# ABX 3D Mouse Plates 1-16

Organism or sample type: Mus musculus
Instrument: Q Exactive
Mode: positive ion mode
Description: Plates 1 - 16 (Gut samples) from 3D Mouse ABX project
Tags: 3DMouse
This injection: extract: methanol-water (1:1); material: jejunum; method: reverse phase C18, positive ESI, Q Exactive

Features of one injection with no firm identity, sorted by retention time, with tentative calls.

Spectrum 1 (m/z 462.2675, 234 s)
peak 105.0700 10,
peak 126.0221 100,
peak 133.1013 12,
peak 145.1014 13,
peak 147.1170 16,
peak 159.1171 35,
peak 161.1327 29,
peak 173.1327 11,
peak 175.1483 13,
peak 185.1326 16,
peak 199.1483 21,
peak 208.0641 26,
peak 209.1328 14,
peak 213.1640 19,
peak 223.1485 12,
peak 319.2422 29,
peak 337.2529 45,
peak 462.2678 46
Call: Ion formula probably C26H40NO4S+. (p = 0.64).
Peak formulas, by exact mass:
- 462.2678 C26H40NO4S+ precursor
- 337.2529 C24H33O+
- 319.2422 C24H31+
- 223.1485 C17H19+
- 213.1640 C16H21+
- 209.1328 C16H17+
- 208.0641 C7H14NO4S+
- 199.1483 C15H19+
- 185.1326 C14H17+
- 175.1483 C13H19+
- 173.1327 C13H17+
- 161.1327 C12H17+
- 159.1171 C12H15+
- 147.1170 C11H15+
- 145.1014 C11H13+
- 133.1013 C10H13+
- 126.0221 C2H8NO3S+
- 105.0700 C8H9+

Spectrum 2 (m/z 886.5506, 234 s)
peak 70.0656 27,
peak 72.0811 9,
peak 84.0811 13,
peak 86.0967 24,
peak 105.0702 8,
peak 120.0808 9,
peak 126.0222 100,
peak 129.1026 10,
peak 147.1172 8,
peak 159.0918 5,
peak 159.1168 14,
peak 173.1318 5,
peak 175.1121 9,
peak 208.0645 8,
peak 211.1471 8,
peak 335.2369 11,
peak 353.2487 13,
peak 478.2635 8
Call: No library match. No formula scored well. Small ions: 159.1168 C12H15+, 159.0918 C10H11N2+, 147.1172 C11H15+, 120.0808 C8H10N+, 105.0702 C8H9+, 86.0967 C5H12N+, 84.0811 C5H10N+, 72.0811 C4H10N+, 70.0656 C4H8N+. Possible markers: 86.0967 (leucine or isoleucine immonium), 70.0656 (proline immonium).

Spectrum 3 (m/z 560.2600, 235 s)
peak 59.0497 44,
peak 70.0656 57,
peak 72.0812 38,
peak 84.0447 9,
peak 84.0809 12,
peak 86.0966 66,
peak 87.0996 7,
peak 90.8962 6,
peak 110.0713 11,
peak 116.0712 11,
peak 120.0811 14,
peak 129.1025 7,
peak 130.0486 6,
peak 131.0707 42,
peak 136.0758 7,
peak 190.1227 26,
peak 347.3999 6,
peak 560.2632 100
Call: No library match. Ranked ion formulas (unconfirmed): C28H38N3O9+, score 0.33. Small ions: 136.0758 C8H10NO+, 131.0707 C6H11O3+, 120.0811 C8H10N+, 116.0712 C5H10NO2+, 110.0713 C5H8N3+, 86.0966 C5H12N+, 84.0809 C5H10N+, 84.0447 C4H6NO+, 72.0812 C4H10N+, 70.0656 C4H8N+, 59.0497 C3H7O+. Possible markers: 120.0811 (phenylalanine immonium), 110.0713 (histidine immonium), 86.0966 (leucine or isoleucine immonium).

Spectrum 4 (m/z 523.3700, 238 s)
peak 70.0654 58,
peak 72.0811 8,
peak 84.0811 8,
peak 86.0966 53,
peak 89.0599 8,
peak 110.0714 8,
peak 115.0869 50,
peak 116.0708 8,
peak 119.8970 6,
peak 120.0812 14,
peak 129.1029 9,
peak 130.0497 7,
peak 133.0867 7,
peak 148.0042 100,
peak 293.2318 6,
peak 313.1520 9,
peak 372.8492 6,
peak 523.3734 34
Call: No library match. No formula scored well. Small ions: 133.0867 C6H13O3+, 130.0497 C5H8NO3+, 120.0812 C8H10N+, 116.0708 C5H10NO2+, 115.0869 C5H11N2O+, 110.0714 C5H8N3+, 89.0599 C4H9O2+, 86.0966 C5H12N+, 84.0811 C5H10N+, 72.0811 C4H10N+, 70.0654 C4H8N+. Possible markers: 86.0966 (leucine or isoleucine immonium), 70.0654 (proline immonium).

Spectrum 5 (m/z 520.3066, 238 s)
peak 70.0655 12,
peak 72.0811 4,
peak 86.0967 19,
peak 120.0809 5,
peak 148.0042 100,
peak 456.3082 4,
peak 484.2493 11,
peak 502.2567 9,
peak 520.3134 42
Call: Likely formula C27H47NO5S ([M+Na]+, ion C27H47NNaO5S+). (p = 0.79).
Structure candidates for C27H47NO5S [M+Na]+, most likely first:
- CC1CCC2(C)C(C1)CC(O)C1C2CCC2(C)C(C(C)CCC(=O)NCCS(=O)(=O)O)CCC12: 0.08
- CC(CCC(=O)NCCS(=O)(=O)O)C1CCC2C1(C)CCC1C3(C)CCCCC3CC(O)C12C: 0.07
- COC1CCC2(C)C(CCC3C2CCC2(C)C(C(C)CCC(=O)NCCS(=O)(=O)O)CCC32)C1 (in silico): 0.07
- CC(CCCC(=O)NCCS(=O)(=O)O)C1CCC2C3CCC4CC(O)CCC4(C)C3CCC12C (in silico): 0.04
- CC(CC(C)C1CCC2C3CCC4CC(O)CCC4(C)C3CCC12C)C(=O)NCCS(=O)(=O)O: 0.04
- not listed: 0.70
Peak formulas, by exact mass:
- 520.3134 C27H47NNaO5S+ precursor
- 456.3082 C26H43NNaO4+ loss of CH4OS
- 148.0042 C2H7NNaO3S+
- 120.0809 C8H10N+
- 86.0967 C5H12N+
- 72.0811 C4H10N+
- 70.0655 C4H8N+

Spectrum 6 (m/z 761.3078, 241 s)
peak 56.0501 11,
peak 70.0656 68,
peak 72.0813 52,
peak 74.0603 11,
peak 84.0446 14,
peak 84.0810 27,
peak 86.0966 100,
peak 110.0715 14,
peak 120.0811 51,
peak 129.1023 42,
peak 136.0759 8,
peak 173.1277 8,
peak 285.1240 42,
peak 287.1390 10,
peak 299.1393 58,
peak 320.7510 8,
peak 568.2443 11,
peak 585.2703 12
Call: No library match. No formula scored well. Small ions: 136.0759 C8H10NO+, 120.0811 C8H10N+, 110.0715 C5H8N3+, 86.0966 C5H12N+, 84.0810 C5H10N+, 84.0446 C4H6NO+, 74.0603 C3H8NO+, 72.0813 C4H10N+, 70.0656 C4H8N+, 56.0501 C3H6N+. Possible markers: 120.0811 (phenylalanine immonium), 86.0966 (leucine or isoleucine immonium), 84.0810 (lysine or pipecolate immonium).

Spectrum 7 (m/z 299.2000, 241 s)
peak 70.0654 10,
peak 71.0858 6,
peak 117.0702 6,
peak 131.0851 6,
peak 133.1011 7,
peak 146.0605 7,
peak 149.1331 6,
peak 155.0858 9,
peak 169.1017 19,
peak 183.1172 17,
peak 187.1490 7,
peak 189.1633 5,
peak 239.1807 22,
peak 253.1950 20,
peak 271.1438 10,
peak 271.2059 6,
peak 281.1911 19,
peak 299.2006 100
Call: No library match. No formula scored well. Mass differences fit CO to 271.2059, CH2O2 to 253.1950. Small ions: 169.1017 C13H13+, 155.0858 C12H11+, 149.1331 C11H17+, 133.1011 C10H13+, 131.0851 C10H11+, 117.0702 C9H9+, 71.0858 C5H11+, 70.0654 C4H8N+. Possible markers: 70.0654 (proline immonium).

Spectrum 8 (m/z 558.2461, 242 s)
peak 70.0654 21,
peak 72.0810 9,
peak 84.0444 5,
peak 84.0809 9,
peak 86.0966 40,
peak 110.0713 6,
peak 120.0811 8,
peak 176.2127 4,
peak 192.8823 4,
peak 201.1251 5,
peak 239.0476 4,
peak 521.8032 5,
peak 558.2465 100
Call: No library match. Ranked ion formulas (unconfirmed): C31H37NNaO7+, score 0.36. Small ions: 120.0811 C8H10N+, 110.0713 C5H8N3+, 86.0966 C5H12N+, 84.0809 C5H10N+, 84.0444 C4H6NO+, 72.0810 C4H10N+, 70.0654 C4H8N+. Possible markers: 120.0811 (phenylalanine immonium), 110.0713 (histidine immonium), 86.0966 (leucine or isoleucine immonium).

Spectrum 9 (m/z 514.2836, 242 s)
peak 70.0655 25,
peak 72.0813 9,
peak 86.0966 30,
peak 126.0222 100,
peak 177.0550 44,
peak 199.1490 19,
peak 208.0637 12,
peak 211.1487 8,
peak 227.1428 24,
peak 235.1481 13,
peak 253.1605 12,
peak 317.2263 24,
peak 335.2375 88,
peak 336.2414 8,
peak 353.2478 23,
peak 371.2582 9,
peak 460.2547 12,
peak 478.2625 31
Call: [M+H]+ of C26H43NO7S; best candidate, uncertain: 7-oxo-taurodeoxycholate, CC(CCC(=O)NCCS(=O)(=O)O)C1CCC2C3C(=O)CC4CC(O)CCC4(C)C3CC(O)C12C. Class: Steroids and steroid derivatives. (p = 0.52).
Structure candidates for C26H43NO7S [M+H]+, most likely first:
- 7-oxo-taurodeoxycholate, CC(CCC(=O)NCCS(=O)(=O)O)C1CCC2C3C(=O)CC4CC(O)CCC4(C)C3CC(O)C12C: 0.52
- not listed: 0.48
Peak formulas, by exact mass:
- 478.2625 C26H40NO5S+ loss of 2 H2O
- 371.2582 C24H35O3+
- 353.2478 C24H33O2+
- 335.2375 C24H31O+
- 317.2263 C24H29+
- 235.1481 C18H19+
- 227.1428 C16H19O+
- 211.1487 C16H19+
- 208.0637 C7H14NO4S+
- 199.1490 C15H19+
- 177.0550 C10H9O3+
- 126.0222 C2H8NO3S+
- 86.0966 C5H12N+
- 72.0813 C4H10N+
- 70.0655 C4H8N+

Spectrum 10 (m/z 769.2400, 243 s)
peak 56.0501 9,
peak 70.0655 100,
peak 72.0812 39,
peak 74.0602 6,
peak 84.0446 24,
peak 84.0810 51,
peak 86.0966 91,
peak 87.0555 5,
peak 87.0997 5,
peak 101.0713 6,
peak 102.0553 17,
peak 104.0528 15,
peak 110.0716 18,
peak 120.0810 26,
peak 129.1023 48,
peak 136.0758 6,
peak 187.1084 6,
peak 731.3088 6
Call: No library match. No formula scored well. Small ions: 136.0758 C8H10NO+, 120.0810 C8H10N+, 110.0716 C5H8N3+, 102.0553 C4H8NO2+, 101.0713 C4H9N2O+, 87.0555 C3H7N2O+, 86.0966 C5H12N+, 84.0810 C5H10N+, 84.0446 C4H6NO+, 74.0602 C3H8NO+, 72.0812 C4H10N+, 70.0655 C4H8N+, 56.0501 C3H6N+. Possible markers: 120.0810 (phenylalanine immonium), 110.0716 (histidine immonium), 86.0966 (leucine or isoleucine immonium).

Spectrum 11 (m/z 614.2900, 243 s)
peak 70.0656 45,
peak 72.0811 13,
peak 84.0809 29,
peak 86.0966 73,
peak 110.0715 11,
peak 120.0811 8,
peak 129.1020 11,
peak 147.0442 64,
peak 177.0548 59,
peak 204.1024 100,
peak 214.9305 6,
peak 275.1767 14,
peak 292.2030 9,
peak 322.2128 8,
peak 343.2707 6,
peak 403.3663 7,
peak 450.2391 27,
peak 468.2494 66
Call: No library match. Ranked ion formulas (unconfirmed): C32H44N3O7S+, score 0.12. Small ions: 120.0811 C8H10N+, 110.0715 C5H8N3+, 86.0966 C5H12N+, 84.0809 C5H10N+, 72.0811 C4H10N+, 70.0656 C4H8N+. Possible markers: 86.0966 (leucine or isoleucine immonium), 84.0809 (lysine or pipecolate immonium), 70.0656 (proline immonium).

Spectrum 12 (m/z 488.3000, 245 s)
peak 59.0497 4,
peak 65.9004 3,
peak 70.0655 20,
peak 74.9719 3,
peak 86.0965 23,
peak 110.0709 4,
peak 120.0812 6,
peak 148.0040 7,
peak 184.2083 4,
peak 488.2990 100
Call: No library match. No formula scored well. Small ions: 120.0812 C8H10N+, 110.0709 C5H8N3+, 86.0965 C5H12N+, 70.0655 C4H8N+, 59.0497 C3H7O+. Possible markers: 120.0812 (phenylalanine immonium), 110.0709 (histidine immonium), 86.0965 (leucine or isoleucine immonium).

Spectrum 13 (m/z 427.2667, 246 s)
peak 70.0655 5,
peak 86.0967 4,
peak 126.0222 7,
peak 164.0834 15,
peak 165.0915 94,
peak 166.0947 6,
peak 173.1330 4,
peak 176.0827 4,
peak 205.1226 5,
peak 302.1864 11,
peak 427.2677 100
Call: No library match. No formula scored well. Small ions: 165.0915 C10H13O2+, 70.0655 C4H8N+.

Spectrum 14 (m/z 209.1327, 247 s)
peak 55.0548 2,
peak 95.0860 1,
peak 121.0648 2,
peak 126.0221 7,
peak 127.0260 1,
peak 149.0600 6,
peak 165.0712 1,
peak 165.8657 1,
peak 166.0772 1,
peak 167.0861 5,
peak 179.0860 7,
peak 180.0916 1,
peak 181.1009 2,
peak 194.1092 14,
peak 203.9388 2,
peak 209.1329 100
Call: Ion formula probably C16H17+. (p = 0.77).
Peak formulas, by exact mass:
- 209.1329 C16H17+ precursor
- 194.1092 C15H14+•
- 181.1009 C14H13+ loss of C2H4
- 179.0860 C14H11+ loss of C2H6
- 167.0861 C13H11+ loss of C3H6
- 95.0860 C7H11+
- 55.0548 C4H7+

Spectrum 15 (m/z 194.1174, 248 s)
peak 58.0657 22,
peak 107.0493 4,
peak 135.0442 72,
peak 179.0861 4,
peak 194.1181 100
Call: [M]+ of C11H16NO2; best candidate, uncertain: (4-carboxyphenyl)methyl-trimethylazanium, C[N+](C)(C)Cc1ccc(C(=O)O)cc1. (p = 0.58).
Structure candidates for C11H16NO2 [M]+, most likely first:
- (4-carboxyphenyl)methyl-trimethylazanium, C[N+](C)(C)Cc1ccc(C(=O)O)cc1: 0.58
- (3-carboxyphenyl)methyl-trimethylazanium, C[N+](C)(C)Cc1cccc(C(=O)O)c1: 0.06
- not listed: 0.36
Peak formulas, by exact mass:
- 194.1181 C11H16NO2+ precursor
- 135.0442 C8H7O2+ loss of C3H9N
- 107.0493 C7H7O+ loss of C4H9NO
- 58.0657 C3H8N+

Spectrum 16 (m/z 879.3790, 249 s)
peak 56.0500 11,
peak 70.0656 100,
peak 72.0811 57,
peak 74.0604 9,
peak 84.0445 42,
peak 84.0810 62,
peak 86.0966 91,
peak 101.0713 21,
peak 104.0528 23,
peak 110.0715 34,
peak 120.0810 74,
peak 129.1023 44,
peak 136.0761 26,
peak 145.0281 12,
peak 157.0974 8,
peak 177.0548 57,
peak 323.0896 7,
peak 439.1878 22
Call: Ion formula probably C48H55N4O12+. The call may need more than this one scan. (p = 0.64).
Peak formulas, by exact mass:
- 439.1878 C24H27N2O6+
- 177.0548 C10H9O3+
- 157.0974 C7H13N2O2+
- 145.0281 C9H5O2+
- 136.0761 C8H10NO+
- 120.0810 C8H10N+
- 110.0715 C5H8N3+
- 101.0713 C4H9N2O+
- 86.0966 C5H12N+
- 84.0810 C5H10N+
- 84.0445 C4H6NO+
- 74.0604 C3H8NO+
- 72.0811 C4H10N+
- 70.0656 C4H8N+
- 56.0500 C3H6N+

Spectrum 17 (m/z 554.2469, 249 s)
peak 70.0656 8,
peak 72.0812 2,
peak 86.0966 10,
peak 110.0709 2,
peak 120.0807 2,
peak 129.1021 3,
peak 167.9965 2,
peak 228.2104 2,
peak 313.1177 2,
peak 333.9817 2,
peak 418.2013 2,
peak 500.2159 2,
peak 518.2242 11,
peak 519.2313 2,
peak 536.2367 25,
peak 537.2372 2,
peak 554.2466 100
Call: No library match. No formula scored well. Mass differences fit H2O to 536.2367. Small ions: 120.0807 C8H10N+, 110.0709 C5H8N3+, 86.0966 C5H12N+, 72.0812 C4H10N+, 70.0656 C4H8N+. Possible markers: 86.0966 (leucine or isoleucine immonium), 70.0656 (proline immonium).

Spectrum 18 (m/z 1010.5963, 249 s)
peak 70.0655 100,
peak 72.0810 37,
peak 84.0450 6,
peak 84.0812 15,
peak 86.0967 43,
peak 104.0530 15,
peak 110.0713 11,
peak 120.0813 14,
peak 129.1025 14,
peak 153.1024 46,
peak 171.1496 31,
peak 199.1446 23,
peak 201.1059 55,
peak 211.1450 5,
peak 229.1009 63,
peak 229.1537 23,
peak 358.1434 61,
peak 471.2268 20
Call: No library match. No formula scored well. Small ions: 171.1496 C9H19N2O+, 153.1024 C8H13N2O+, 120.0813 C8H10N+, 110.0713 C5H8N3+, 86.0967 C5H12N+, 84.0812 C5H10N+, 84.0450 C4H6NO+, 72.0810 C4H10N+, 70.0655 C4H8N+. Possible markers: 86.0967 (leucine or isoleucine immonium), 84.0812 (lysine or pipecolate immonium), 70.0655 (proline immonium).

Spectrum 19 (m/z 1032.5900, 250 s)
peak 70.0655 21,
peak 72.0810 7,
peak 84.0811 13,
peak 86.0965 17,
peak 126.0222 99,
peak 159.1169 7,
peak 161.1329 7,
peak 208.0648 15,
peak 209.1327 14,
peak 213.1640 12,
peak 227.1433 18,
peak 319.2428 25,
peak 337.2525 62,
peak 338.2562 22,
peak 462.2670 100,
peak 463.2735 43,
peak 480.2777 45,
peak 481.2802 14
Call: Ion formula C52H91N2O14S2+; adduct and structure open. What was isolated is the M+1 isotope of that ion. (p = 0.98)

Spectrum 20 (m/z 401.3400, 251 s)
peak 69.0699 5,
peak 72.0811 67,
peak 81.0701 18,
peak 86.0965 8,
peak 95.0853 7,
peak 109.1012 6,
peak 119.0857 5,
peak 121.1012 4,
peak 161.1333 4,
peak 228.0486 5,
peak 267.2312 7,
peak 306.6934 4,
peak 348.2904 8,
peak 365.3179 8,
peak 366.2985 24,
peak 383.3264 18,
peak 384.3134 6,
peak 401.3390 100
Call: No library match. No formula scored well. Small ions: 161.1333 C12H17+, 121.1012 C9H13+, 119.0857 C9H11+, 109.1012 C8H13+, 95.0853 C7H11+, 86.0965 C5H12N+, 81.0701 C6H9+, 72.0811 C4H10N+, 69.0699 C5H9+.

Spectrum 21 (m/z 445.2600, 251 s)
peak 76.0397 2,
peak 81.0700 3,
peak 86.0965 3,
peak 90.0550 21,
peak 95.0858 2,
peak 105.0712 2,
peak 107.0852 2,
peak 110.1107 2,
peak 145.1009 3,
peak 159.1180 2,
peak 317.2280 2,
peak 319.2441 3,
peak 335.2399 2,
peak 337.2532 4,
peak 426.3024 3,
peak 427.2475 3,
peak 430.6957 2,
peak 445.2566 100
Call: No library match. No formula scored well. Small ions: 145.1009 C11H13+, 107.0852 C8H11+, 95.0858 C7H11+, 90.0550 C3H8NO2+, 86.0965 C5H12N+, 81.0700 C6H9+, 76.0397 C2H6NO2+.

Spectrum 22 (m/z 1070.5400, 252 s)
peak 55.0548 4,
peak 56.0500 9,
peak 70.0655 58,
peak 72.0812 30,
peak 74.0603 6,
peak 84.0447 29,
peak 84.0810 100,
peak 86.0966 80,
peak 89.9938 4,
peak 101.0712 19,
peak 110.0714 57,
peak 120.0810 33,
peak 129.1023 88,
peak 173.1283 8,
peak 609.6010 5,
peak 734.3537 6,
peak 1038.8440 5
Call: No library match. No formula scored well. Small ions: 120.0810 C8H10N+, 110.0714 C5H8N3+, 101.0712 C4H9N2O+, 86.0966 C5H12N+, 84.0810 C5H10N+, 84.0447 C4H6NO+, 74.0603 C3H8NO+, 72.0812 C4H10N+, 70.0655 C4H8N+, 56.0500 C3H6N+. Possible markers: 120.0810 (phenylalanine immonium), 110.0714 (histidine immonium), 86.0966 (leucine or isoleucine immonium).

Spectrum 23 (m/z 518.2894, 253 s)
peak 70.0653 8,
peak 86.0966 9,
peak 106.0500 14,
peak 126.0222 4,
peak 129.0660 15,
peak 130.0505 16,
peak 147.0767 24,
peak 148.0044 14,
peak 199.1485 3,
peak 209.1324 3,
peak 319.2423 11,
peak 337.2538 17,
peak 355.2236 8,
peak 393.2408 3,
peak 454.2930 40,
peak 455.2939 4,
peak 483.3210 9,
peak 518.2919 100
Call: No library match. No formula scored well. Small ions: 147.0767 C5H11N2O3+, 130.0505 C5H8NO3+, 129.0660 C5H9N2O2+, 106.0500 C3H8NO3+, 86.0966 C5H12N+, 70.0653 C4H8N+. Possible markers: 86.0966 (leucine or isoleucine immonium), 70.0653 (proline immonium).

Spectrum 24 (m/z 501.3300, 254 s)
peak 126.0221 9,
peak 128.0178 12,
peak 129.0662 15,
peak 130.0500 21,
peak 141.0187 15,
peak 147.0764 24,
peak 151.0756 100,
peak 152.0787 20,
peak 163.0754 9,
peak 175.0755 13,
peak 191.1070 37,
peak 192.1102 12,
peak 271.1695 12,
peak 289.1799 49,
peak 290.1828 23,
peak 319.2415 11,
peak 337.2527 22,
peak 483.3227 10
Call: [M+H-2H2O]+ of C29H48N2O7; a weak lead is Gln-CA, CC(CCC(=O)NC(CCC(N)=O)C(=O)O)C1CCC2C3C(O)CC4CC(O)CCC4(C)C3CC(O)C12C or something close to it. This scan alone may not settle the call. (p = 0.64).
Structure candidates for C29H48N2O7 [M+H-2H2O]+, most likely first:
- Gln-CA, CC(CCC(=O)NC(CCC(N)=O)C(=O)O)C1CCC2C3C(O)CC4CC(O)CCC4(C)C3CC(O)C12C: 0.37
- not listed: 0.63
Peak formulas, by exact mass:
- 483.3227 C29H43N2O4+ loss of H2O
- 337.2527 C24H33O+
- 319.2415 C24H31+
- 289.1799 C18H25O3+
- 271.1695 C18H23O2+
- 191.1070 C12H15O2+
- 175.0755 C11H11O2+
- 163.0754 C10H11O2+
- 151.0756 C9H11O2+
- 147.0764 C5H11N2O3+
- 141.0187 C6H5O4+
- 130.0500 C5H8NO3+
- 129.0662 C5H9N2O2+

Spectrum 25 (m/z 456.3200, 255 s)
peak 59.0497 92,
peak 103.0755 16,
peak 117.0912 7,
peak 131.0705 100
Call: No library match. No formula scored well. Small ions: 131.0705 C6H11O3+, 117.0912 C6H13O2+, 103.0755 C5H11O2+, 59.0497 C3H7O+.
